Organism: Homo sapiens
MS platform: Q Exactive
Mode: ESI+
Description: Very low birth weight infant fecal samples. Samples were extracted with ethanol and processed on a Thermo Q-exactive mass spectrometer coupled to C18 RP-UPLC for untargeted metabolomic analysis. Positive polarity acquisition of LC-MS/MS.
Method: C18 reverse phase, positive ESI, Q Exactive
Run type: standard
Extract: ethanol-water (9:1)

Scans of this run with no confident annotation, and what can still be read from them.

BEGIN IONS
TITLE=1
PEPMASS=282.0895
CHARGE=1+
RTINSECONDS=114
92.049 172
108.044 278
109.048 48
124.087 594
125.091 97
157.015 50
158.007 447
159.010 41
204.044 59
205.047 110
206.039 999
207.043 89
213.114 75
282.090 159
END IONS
Low-mass fragments fit 124.087 C6H10N3+, 108.044 C6H6NO+, 92.049 C6H6N+.

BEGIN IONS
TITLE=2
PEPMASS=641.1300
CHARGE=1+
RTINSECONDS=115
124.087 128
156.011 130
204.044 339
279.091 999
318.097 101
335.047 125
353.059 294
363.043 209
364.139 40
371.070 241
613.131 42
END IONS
Low-mass fragments fit 124.087 C6H10N3+. Ranked ion formulas (unconfirmed): C27H25N6O11S+, score 0.10.

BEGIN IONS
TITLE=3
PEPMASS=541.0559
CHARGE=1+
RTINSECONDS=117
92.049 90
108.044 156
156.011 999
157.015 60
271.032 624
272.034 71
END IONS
Possibly a dimer of the ion at 271.032. Low-mass fragments fit 108.044 C6H6NO+, 92.049 C6H6N+.

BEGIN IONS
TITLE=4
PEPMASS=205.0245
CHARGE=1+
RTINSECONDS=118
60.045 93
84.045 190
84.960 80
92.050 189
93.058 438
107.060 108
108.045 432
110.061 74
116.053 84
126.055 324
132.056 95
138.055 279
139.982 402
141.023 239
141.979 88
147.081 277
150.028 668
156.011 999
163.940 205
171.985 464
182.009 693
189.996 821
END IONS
Low-mass fragments fit 126.055 C6H8NO2+.

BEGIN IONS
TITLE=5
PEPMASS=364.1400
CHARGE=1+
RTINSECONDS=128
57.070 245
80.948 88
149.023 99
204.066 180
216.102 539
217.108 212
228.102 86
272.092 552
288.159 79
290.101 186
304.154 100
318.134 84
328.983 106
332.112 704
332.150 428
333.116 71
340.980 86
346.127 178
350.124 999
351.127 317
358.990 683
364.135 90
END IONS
Low-mass fragments fit 57.070 C4H9+.

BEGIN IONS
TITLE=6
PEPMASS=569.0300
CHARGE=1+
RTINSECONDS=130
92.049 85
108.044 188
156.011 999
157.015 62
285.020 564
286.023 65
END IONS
Possibly a dimer of the ion at 285.020. Low-mass fragments fit 108.044 C6H6NO+, 92.049 C6H6N+.

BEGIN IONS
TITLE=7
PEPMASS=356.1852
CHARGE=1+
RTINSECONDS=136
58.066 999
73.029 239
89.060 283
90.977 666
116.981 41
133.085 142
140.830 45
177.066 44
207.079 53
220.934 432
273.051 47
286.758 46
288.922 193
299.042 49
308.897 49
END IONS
Low-mass fragments fit 89.060 C4H9O2+, 73.029 C3H5O2+, 58.066 C3H8N+. Often a marker: 89.060 (polyethylene glycol unit); isomers are possible.

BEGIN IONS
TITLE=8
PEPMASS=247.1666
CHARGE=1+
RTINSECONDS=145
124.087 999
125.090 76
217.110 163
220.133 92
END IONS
Best ion formula, uncertain: C12H19N6+. The call may need more than this one scan. (p = 0.69)

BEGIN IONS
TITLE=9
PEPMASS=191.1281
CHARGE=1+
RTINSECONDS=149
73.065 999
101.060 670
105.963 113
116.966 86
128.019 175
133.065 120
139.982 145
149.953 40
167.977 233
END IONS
C9H19O4+; most likely C9H18O4 as [M+H]+. No structure assigned. (p = 0.88).
Ranked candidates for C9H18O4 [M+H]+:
- 1-(1-methoxypropan-2-yloxy)propan-2-yl acetate, COCC(C)OCC(C)OC(C)=O 0.24
- not listed 0.76

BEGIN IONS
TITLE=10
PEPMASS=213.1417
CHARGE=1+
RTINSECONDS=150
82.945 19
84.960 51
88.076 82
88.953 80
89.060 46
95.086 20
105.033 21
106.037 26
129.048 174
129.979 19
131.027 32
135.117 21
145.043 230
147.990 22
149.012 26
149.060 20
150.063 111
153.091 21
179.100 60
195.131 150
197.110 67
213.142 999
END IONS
Neutral losses: H2O to 195.131. Low-mass fragments fit 135.117 C10H15+, 95.086 C7H11+.

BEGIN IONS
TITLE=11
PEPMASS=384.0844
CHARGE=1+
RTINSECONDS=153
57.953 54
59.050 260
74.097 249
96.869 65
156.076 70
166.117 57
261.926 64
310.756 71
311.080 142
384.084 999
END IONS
Best ion formula, uncertain: C18H19KNO6+. Another ion of the same compound would help confirm this.

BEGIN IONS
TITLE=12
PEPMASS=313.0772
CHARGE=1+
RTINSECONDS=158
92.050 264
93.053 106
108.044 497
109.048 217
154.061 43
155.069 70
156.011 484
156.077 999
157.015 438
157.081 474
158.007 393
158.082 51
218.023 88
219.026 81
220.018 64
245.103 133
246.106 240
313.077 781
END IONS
Low-mass fragments fit 156.077 C6H10N3O2+, 108.044 C6H6NO+, 92.050 C6H6N+.

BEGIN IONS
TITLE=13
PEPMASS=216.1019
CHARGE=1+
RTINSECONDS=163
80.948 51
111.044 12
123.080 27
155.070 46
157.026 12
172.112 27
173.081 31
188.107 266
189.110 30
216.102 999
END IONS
Neutral losses: CO to 188.107, CO2 to 172.112. Best ion formula, uncertain: C13H14NO2+. (p = 0.53)

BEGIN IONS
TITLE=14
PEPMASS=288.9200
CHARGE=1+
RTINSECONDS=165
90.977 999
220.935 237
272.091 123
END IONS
Likely inorganic or metal-containing ion. (p = 0.80)

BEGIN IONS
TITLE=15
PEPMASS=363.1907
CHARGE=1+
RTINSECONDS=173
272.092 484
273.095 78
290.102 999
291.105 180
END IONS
Ranked ion formulas (unconfirmed): C19H27N2O5+, score 0.09.
